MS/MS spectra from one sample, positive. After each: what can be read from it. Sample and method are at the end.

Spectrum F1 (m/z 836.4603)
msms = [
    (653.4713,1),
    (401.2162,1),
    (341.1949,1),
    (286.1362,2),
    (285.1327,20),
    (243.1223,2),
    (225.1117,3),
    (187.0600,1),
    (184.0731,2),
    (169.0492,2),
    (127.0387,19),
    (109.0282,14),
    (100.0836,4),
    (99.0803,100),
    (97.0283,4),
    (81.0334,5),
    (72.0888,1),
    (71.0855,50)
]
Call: By mass alone: 127.0387 C6H7O3+, 109.0282 C6H5O2+, 99.0803 C6H11O+, 71.0855 C5H11+. Retention 495 s.

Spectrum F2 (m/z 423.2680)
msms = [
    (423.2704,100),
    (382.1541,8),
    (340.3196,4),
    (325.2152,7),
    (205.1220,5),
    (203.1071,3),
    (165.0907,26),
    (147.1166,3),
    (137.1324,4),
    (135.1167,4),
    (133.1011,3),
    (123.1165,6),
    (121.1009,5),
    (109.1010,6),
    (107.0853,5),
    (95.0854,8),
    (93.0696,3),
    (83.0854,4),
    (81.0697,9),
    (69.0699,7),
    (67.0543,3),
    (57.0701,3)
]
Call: By mass alone: 147.1166 C11H15+, 137.1324 C10H17+, 135.1167 C10H15+, 133.1011 C10H13+, 123.1165 C9H15+, 109.1010 C8H13+, 107.0853 C8H11+, 95.0854 C7H11+, 93.0696 C7H9+, 83.0854 C6H11+, 81.0697 C6H9+, 69.0699 C5H9+, 67.0543 C5H7+, 57.0701 C4H9+. Retention 496 s.

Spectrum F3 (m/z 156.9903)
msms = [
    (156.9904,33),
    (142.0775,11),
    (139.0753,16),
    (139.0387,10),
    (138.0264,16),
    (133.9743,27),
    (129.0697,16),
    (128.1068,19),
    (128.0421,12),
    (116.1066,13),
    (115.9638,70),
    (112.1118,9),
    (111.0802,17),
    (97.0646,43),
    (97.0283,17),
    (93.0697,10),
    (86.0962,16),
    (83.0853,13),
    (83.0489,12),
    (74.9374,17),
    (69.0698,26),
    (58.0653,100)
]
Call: No confident match or formula. Retention 502 s.

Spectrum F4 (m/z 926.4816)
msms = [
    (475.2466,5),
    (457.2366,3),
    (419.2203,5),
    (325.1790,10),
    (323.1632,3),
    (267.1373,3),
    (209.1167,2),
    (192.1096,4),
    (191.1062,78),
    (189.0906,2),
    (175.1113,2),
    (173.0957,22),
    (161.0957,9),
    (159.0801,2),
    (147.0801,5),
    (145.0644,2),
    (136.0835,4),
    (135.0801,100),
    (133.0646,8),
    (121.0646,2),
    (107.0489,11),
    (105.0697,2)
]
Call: Tentatively CC(C)(c1ccc(OCC(O)COc2ccc(C(C)(C)c3ccc(OCC4CO4)cc3)cc2)cc1)c1ccc(OCC(O)COc2ccc(C(C)(C)c3ccc(OCC4CO4)cc3)cc2)cc1 (C57H64O10, [M+NH4]+). Confidence 0.65. Retention 501 s.
Ranked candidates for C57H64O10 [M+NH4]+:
- 65% CC(C)(c1ccc(OCC(O)COc2ccc(C(C)(C)c3ccc(OCC4CO4)cc3)cc2)cc1)c1ccc(OCC(O)COc2ccc(C(C)(C)c3ccc(OCC4CO4)cc3)cc2)cc1
- 35% something else
Fragment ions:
- 475.2466 = C30H35O5+
- 419.2203 = C27H31O4+
- 325.1790 = C21H25O3+
- 191.1062 = C12H15O2+
- 173.0957 = C12H13O+
- 161.0957 = C11H13O+
- 147.0801 = C10H11O+
- 135.0801 = C9H11O+
- 133.0646 = C9H9O+
- 107.0489 = C7H7O+

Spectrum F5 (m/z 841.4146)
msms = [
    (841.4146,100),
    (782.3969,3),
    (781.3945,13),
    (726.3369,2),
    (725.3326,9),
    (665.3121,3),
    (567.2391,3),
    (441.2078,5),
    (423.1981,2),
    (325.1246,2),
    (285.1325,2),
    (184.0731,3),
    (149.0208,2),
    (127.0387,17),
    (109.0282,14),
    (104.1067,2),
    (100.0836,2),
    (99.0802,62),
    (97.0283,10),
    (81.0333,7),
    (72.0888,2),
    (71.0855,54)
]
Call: Best ion formula, uncertain: C40H66NaO17+. Confidence 0.64. Retention 495 s.
Fragment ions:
- 841.4146 = precursor
- 781.3945 = C38H62NaO15+ loss of C2H4O2
- 725.3326 = C34H54NaO15+ loss of C6H12O2
- 665.3121 = C32H50NaO13+ loss of C8H16O4
- 567.2391 = C26H40NaO12+
- 441.2078 = C20H34NaO9+
- 127.0387 = C6H7O3+
- 109.0282 = C6H5O2+
- 99.0802 = C6H11O+
- 97.0283 = C5H5O2+
- 81.0333 = C5H5O+
- 71.0855 = C5H11+

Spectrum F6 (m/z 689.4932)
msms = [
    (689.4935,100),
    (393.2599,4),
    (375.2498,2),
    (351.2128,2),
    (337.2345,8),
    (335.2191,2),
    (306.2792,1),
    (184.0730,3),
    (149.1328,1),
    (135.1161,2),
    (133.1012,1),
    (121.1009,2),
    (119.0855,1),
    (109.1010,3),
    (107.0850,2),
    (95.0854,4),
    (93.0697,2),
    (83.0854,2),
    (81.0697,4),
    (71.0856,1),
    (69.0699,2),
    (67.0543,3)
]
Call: By mass alone: 135.1161 C10H15+, 133.1012 C10H13+, 119.0855 C9H11+, 109.1010 C8H13+, 107.0850 C8H11+, 95.0854 C7H11+, 93.0697 C7H9+, 83.0854 C6H11+, 81.0697 C6H9+, 71.0856 C5H11+, 69.0699 C5H9+, 67.0543 C5H7+. Formula candidates: C39H70NaO8+ (93% of fragment height). Retention 503 s.

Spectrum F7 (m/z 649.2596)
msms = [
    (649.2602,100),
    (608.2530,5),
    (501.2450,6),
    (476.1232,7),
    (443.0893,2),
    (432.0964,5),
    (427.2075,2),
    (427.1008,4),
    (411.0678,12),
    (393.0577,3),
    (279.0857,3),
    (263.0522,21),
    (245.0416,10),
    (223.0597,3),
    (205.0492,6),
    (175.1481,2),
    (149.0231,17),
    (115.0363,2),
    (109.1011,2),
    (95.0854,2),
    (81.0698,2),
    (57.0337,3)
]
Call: Best ion formula, uncertain: C34H42NaO11+. Confidence 0.63. Retention 493 s.
Fragment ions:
- 649.2602 = precursor
- 501.2450 = C26H38NaO8+ loss of C8H4O3
- 427.2075 = C23H32NaO6+
- 427.1008 = C22H19O9+
- 411.0678 = C19H16NaO9+
- 393.0577 = C19H14NaO8+
- 279.0857 = C14H15O6+
- 263.0522 = C11H12NaO6+
- 245.0416 = C11H10NaO5+
- 223.0597 = C11H11O5+
- 205.0492 = C11H9O4+
- 175.1481 = C13H19+
- 149.0231 = C8H5O3+
- 115.0363 = C3H8NaO3+
- 109.1011 = C8H13+
- 95.0854 = C7H11+
- 81.0698 = C6H9+
- 57.0337 = C3H5O+

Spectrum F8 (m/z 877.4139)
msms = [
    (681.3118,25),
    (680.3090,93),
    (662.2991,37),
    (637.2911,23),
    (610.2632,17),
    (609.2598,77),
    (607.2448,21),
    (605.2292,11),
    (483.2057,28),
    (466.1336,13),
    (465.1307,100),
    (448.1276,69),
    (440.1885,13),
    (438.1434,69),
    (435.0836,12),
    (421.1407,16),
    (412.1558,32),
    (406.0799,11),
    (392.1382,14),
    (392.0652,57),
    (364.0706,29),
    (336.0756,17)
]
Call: No annotation. Retention 503 s.

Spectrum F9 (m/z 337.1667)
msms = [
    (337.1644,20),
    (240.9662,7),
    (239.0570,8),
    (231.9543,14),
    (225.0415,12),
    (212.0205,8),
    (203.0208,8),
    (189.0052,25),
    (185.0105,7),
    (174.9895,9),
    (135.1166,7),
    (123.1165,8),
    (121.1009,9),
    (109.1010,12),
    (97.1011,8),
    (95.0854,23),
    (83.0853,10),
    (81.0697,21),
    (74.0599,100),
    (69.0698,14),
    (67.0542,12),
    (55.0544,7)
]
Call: Reads as nickel adduct ion (NiC18H31O2+). A better scan would help confirm this. Confidence 0.93. Retention 489 s.

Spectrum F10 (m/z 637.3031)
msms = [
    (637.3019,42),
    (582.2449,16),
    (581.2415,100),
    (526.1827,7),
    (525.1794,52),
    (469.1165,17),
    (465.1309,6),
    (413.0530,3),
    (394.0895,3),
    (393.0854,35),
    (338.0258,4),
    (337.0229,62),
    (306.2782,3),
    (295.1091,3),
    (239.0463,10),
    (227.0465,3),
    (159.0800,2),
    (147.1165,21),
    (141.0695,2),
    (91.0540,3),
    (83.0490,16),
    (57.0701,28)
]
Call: Best ion formula, uncertain: C33H51O8P2+. Confidence 0.58. Retention 498 s.
Ranked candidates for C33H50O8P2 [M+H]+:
- 47% CC(C)(C)c1ccc(OP2(=O)OCC3(CO2)COP(=O)(Oc2ccc(C(C)(C)C)cc2C(C)(C)C)OC3)c(C(C)(C)C)c1
- 53% something else
Fragment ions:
- 637.3019 = precursor
- 581.2415 = C29H43O8P2+ loss of C4H8
- 525.1794 = C25H35O8P2+ loss of C8H16
- 469.1165 = C21H27O8P2+ loss of C12H24
- 393.0854 = C15H23O8P2+
- 337.0229 = C11H15O8P2+
- 239.0463 = C11H12O4P+
- 147.1165 = C11H15+
- 83.0490 = C5H7O+
- 57.0701 = C4H9+

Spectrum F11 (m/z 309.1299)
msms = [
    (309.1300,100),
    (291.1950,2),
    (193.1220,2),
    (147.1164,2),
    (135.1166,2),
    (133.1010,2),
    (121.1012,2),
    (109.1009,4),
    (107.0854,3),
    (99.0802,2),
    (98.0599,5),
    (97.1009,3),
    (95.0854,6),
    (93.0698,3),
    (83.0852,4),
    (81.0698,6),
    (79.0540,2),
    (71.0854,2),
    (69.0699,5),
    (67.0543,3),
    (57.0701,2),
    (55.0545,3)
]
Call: C14H22NaO6+; most likely C14H22O6 as [M+Na]+. No structure assigned. Confidence 0.73. Retention 503 s.
Fragment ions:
- 309.1300 = precursor
- 193.1220 = C12H17O2+ loss of C2H5NaO4
- 147.1164 = C11H15+ loss of C3H7NaO6
- 135.1166 = C10H15+ loss of C4H7NaO6
- 133.1010 = C10H13+ loss of C4H9NaO6
- 109.1009 = C8H13+
- 107.0854 = C8H11+
- 99.0802 = C6H11O+
- 97.1009 = C7H13+
- 95.0854 = C7H11+
- 93.0698 = C7H9+
- 83.0852 = C6H11+
- 81.0698 = C6H9+
- 79.0540 = C6H7+
- 71.0854 = C5H11+
- 69.0699 = C5H9+
- 67.0543 = C5H7+
- 57.0701 = C4H9+
- 55.0545 = C4H7+

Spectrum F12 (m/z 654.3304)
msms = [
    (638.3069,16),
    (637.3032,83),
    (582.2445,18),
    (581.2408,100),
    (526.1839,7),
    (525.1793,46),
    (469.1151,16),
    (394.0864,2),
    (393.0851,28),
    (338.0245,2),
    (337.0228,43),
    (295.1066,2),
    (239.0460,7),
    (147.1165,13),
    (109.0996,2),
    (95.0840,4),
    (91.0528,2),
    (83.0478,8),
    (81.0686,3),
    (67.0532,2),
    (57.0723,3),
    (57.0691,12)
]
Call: Tentatively CC(C)(C)c1ccc(OP2(=O)OCC3(CO2)COP(=O)(Oc2ccc(C(C)(C)C)cc2C(C)(C)C)OC3)c(C(C)(C)C)c1 (C33H50O8P2, [M+NH4]+). Confidence 0.64. Retention 498 s.
Ranked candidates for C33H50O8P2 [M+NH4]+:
- 64% CC(C)(C)c1ccc(OP2(=O)OCC3(CO2)COP(=O)(Oc2ccc(C(C)(C)C)cc2C(C)(C)C)OC3)c(C(C)(C)C)c1
- 36% something else
Fragment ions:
- 637.3032 = C33H51O8P2+ loss of NH3
- 581.2408 = C29H43O8P2+ loss of C4H11N
- 525.1793 = C25H35O8P2+ loss of C8H19N
- 469.1151 = C21H27O8P2+ loss of C12H27N
- 393.0851 = C15H23O8P2+
- 337.0228 = C11H15O8P2+
- 239.0460 = C11H12O4P+
- 147.1165 = C11H15+
- 57.0691 = C4H9+

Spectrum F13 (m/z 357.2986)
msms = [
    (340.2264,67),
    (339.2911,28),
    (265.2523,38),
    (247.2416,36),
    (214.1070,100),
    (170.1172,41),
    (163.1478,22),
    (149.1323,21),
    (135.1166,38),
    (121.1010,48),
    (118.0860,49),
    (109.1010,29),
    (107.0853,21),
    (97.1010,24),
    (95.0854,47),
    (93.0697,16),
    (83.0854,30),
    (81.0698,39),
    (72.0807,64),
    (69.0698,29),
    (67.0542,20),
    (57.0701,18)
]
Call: Ion formula C21H41O4+; adduct and structure open. Class: Glycerolipids. Confidence 1.00. Retention 491 s.
Fragment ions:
- 265.2523 = C18H33O+ loss of C3H8O3
- 247.2416 = C18H31+ loss of C3H10O4
- 163.1478 = C12H19+ loss of C9H22O4
- 149.1323 = C11H17+
- 135.1166 = C10H15+
- 109.1010 = C8H13+
- 107.0853 = C8H11+
- 97.1010 = C7H13+
- 95.0854 = C7H11+
- 93.0697 = C7H9+
- 83.0854 = C6H11+
- 81.0698 = C6H9+
- 69.0698 = C5H9+
- 67.0542 = C5H7+
- 57.0701 = C4H9+

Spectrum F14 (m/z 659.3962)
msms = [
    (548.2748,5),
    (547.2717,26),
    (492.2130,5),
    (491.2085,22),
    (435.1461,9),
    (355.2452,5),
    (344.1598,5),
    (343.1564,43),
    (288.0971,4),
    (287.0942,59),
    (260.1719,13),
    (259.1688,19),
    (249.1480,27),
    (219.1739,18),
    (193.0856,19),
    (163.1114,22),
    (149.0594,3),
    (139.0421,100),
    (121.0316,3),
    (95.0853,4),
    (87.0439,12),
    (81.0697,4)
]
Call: C38H59O7S+; most likely C38H58O7S as [M+H]+. No structure assigned. Confidence 0.83. Retention 490 s.
Ranked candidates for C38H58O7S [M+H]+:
- 18% CC(C)(C)c1cc(CCC(=O)OCCS(=O)CCOC(=O)CCc2cc(C(C)(C)C)c(O)c(C(C)(C)C)c2)cc(C(C)(C)C)c1O (in silico)
- 82% something else
Fragment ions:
- 547.2717 = C30H43O7S+ loss of C8H16
- 491.2085 = C26H35O7S+ loss of C12H24
- 435.1461 = C22H27O7S+
- 355.2452 = C24H35S+
- 343.1564 = C17H27O5S+
- 287.0942 = C13H19O5S+
- 259.1688 = C17H23O2+
- 249.1480 = C15H21O3+
- 219.1739 = C15H23O+
- 193.0856 = C11H13O3+
- 163.1114 = C11H15O+
- 139.0421 = C4H11O3S+
- 95.0853 = C7H11+
- 87.0439 = C4H7O2+

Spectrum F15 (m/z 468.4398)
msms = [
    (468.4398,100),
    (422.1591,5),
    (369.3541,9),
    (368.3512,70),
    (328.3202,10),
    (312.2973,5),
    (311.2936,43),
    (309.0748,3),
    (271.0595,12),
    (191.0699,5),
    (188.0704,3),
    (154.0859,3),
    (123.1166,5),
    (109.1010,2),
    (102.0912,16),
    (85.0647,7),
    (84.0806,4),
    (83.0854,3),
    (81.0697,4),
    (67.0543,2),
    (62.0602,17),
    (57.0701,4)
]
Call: Tentatively CCCCCCCCCCCCCCCCCC(=O)OCCN1C(C)(C)CC(O)CC1(C)C or a related isomer (C29H57NO3, [M+H]+). Confidence 0.69. Retention 491 s.
Ranked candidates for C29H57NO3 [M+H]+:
- 69% CCCCCCCCCCCCCCCCCC(=O)OCCN1C(C)(C)CC(O)CC1(C)C
- 31% something else
Fragment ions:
- 468.4398 = precursor
- 368.3512 = C23H46NO2+ loss of C6H12O
- 328.3202 = C20H42NO2+ loss of C9H16O
- 311.2936 = C20H39O2+ loss of C9H19NO
- 154.0859 = C8H12NO2+
- 123.1166 = C9H15+
- 102.0912 = C5H12NO+
- 85.0647 = C5H9O+
- 84.0806 = C5H10N+
- 83.0854 = C6H11+
- 81.0697 = C6H9+
- 62.0602 = C2H8NO+
- 57.0701 = C4H9+

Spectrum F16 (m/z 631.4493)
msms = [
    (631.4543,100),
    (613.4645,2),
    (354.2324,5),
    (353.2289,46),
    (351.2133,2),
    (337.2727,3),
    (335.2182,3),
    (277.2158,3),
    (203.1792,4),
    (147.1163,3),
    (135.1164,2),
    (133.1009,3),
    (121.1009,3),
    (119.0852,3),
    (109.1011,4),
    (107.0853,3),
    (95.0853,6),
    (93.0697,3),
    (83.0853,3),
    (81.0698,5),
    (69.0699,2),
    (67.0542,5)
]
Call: By mass alone: 147.1163 C11H15+, 135.1164 C10H15+, 133.1009 C10H13+, 119.0852 C9H11+, 109.1011 C8H13+, 107.0853 C8H11+, 95.0853 C7H11+, 93.0697 C7H9+, 83.0853 C6H11+, 81.0698 C6H9+, 69.0699 C5H9+, 67.0542 C5H7+. Retention 495 s.

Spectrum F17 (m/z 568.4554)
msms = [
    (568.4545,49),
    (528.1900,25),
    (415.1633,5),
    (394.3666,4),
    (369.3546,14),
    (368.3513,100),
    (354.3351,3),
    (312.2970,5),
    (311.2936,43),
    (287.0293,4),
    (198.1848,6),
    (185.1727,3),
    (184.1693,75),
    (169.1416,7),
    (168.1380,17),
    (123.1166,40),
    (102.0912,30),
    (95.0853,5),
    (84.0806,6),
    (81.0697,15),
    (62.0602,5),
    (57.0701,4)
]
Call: Best ion formula, uncertain: C33H62NO6+. Confidence 0.56. Retention 497 s.
Fragment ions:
- 568.4545 = precursor
- 394.3666 = C25H48NO2+ loss of C8H14O4
- 368.3513 = C23H46NO2+
- 311.2936 = C20H39O2+
- 198.1848 = C12H24NO+
- 184.1693 = C11H22NO+
- 168.1380 = C10H18NO+
- 123.1166 = C9H15+
- 102.0912 = C5H12NO+
- 95.0853 = C7H11+
- 84.0806 = C5H10N+
- 81.0697 = C6H9+
- 62.0602 = C2H8NO+
- 57.0701 = C4H9+

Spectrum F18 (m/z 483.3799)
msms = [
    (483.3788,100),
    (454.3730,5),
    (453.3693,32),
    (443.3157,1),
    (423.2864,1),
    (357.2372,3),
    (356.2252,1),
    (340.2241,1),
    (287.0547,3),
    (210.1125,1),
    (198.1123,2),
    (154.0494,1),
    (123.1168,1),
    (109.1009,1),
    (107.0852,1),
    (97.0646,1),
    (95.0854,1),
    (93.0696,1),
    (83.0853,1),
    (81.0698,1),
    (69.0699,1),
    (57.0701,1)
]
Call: Best ion formula, uncertain: C30H52NaO3+. A better scan would help confirm this. Confidence 0.76. Retention 488 s.
Fragment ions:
- 483.3788 = precursor
- 453.3693 = C29H50NaO2+ loss of CH2O
- 81.0698 = C6H9+
- 69.0699 = C5H9+

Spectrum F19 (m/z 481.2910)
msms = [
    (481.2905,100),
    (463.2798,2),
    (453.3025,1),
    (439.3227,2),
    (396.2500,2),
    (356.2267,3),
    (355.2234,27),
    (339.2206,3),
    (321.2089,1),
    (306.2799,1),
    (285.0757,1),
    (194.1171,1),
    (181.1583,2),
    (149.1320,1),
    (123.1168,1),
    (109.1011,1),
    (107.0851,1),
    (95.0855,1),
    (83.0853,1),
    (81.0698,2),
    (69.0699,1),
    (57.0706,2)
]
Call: C28H42NaO5+; most likely C28H42O5 as [M+Na]+. No structure assigned. A better scan would help confirm this. Confidence 0.80. Retention 488 s.
Fragment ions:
- 481.2905 = precursor
- 463.2798 = C28H40NaO4+ loss of H2O
- 355.2234 = C21H32NaO3+ loss of C7H10O2
- 181.1583 = C12H21O+
- 123.1168 = C9H15+
- 109.1011 = C8H13+
- 95.0855 = C7H11+
- 81.0698 = C6H9+
- 69.0699 = C5H9+
- 57.0706 = C4H9+

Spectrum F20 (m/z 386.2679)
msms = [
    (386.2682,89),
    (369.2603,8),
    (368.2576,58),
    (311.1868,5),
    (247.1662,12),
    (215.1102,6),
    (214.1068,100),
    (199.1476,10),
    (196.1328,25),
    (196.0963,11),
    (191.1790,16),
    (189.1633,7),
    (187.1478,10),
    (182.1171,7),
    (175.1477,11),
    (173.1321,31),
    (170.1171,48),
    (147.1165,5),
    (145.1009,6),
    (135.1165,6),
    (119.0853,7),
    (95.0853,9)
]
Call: C24H36NO3+; most likely C24H35NO3 as [M+H]+. No structure assigned. Confidence 0.91. Retention 504 s.
Fragment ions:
- 386.2682 = precursor
- 368.2576 = C24H34NO2+ loss of H2O
- 199.1476 = C15H19+ loss of C9H17NO3
- 196.1328 = C11H18NO2+ loss of C13H18O
- 196.0963 = C10H14NO3+ loss of C14H22
- 191.1790 = C14H23+ loss of C10H13NO3
- 189.1633 = C14H21+ loss of C10H15NO3
- 187.1478 = C14H19+ loss of C10H17NO3
- 182.1171 = C10H16NO2+
- 175.1477 = C13H19+
- 173.1321 = C13H17+
- 170.1171 = C9H16NO2+
- 147.1165 = C11H15+
- 145.1009 = C11H13+
- 135.1165 = C10H15+
- 119.0853 = C9H11+
- 95.0853 = C7H11+

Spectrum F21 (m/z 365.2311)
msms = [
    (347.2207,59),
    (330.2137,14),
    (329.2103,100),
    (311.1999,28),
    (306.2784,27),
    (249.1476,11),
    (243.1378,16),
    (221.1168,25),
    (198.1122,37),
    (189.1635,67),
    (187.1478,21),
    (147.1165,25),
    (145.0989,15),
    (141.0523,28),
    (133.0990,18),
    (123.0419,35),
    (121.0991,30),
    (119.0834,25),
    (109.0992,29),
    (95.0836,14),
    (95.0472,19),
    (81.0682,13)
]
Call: Ion formula C21H33O5+; adduct and structure open. A better scan would help confirm this. Retention 492 s.

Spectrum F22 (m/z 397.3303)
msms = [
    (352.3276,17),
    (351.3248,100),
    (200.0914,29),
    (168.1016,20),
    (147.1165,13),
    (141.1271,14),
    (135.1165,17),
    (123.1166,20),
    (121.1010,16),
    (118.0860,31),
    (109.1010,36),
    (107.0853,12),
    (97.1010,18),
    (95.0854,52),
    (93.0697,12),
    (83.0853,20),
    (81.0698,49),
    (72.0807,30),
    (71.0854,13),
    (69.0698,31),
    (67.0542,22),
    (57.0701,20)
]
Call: Best ion formula, uncertain: C24H45O4+. Confidence 0.81. Retention 489 s.
Fragment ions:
- 351.3248 = C23H43O2+ loss of CH2O2
- 147.1165 = C11H15+
- 141.1271 = C9H17O+
- 135.1165 = C10H15+
- 123.1166 = C9H15+
- 109.1010 = C8H13+
- 107.0853 = C8H11+
- 97.1010 = C7H13+
- 95.0854 = C7H11+
- 93.0697 = C7H9+
- 83.0853 = C6H11+
- 81.0698 = C6H9+
- 71.0854 = C5H11+
- 69.0698 = C5H9+
- 67.0542 = C5H7+
- 57.0701 = C4H9+

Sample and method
Sample origin: Alternaria
Acquired on: Q Exactive
This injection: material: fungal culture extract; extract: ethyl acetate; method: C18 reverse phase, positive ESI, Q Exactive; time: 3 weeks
Title: Chemical and Genetic Fungal Diversity
Accession: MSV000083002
